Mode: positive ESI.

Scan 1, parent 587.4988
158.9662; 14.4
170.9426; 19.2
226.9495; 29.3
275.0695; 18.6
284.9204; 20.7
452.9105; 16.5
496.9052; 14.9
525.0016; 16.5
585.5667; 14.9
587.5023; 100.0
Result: Tentative composition C36H68NaO4+. This ion alone may not settle the call. RT = 628 s

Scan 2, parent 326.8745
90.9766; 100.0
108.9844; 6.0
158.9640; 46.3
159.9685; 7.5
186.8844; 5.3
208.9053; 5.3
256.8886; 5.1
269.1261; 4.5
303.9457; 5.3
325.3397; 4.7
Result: Likely inorganic or metal-containing ion. This scan alone may not settle the call. Confidence 0.66. RT = 606 s

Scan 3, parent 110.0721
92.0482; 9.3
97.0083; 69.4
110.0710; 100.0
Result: Tentative composition C5H8N3+. This scan alone may not settle the call. RT = 615 s

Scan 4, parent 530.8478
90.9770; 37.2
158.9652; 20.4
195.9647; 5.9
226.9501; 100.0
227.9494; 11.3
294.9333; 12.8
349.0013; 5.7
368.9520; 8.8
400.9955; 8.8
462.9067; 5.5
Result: Likely inorganic or metal-containing ion. This scan alone may not settle the call. Confidence 0.63. RT = 612 s

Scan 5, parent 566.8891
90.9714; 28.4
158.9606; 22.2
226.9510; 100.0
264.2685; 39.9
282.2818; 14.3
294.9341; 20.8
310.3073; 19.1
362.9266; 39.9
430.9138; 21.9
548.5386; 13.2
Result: Likely inorganic or metal-containing ion. This scan alone may not settle the call. Confidence 0.72. RT = 627 s

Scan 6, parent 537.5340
129.1437; 3.2
184.9020; 4.0
281.2939; 26.2 = C18H37N2+
282.2787; 87.8 = C18H36NO+
283.2817; 19.3
284.2834; 4.6
299.3069; 30.1 = C18H39N2O+
300.3093; 9.0
535.3477; 4.2
537.5358; 100.0 = precursor
Result: [M+H]+ of C34H68N2O2; a weak lead is N-[2-(hexadecanoylamino)ethyl]hexadecanamide, CCCCCCCCCCCCCCCC(=O)NCCNC(=O)CCCCCCCCCCCCCCC or something close to it. This scan alone may not settle the call. Confidence 0.69. RT = 622 s.
Chance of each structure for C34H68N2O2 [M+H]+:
- N-[2-(hexadecanoylamino)ethyl]hexadecanamide, CCCCCCCCCCCCCCCC(=O)NCCNC(=O)CCCCCCCCCCCCCCC (0.69)
- other (0.31)

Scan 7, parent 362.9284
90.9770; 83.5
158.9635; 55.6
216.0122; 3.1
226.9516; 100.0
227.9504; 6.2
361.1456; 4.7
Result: Likely inorganic or metal-containing ion. Confidence 0.80. RT = 609 s

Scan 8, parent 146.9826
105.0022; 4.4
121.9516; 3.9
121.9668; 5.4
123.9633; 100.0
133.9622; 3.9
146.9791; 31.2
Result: Likely inorganic or metal-containing ion. Confidence 0.80. RT = 616 s

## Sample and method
Species: Homo sapiens
Instrument: impact
This injection: method: C18 reverse phase, ESI positive, Maxis Impact HD; material: feces; extract: ethanol-water (9:1); time: day 12; clinical group: healthy
Dataset: Malawi Legume Study
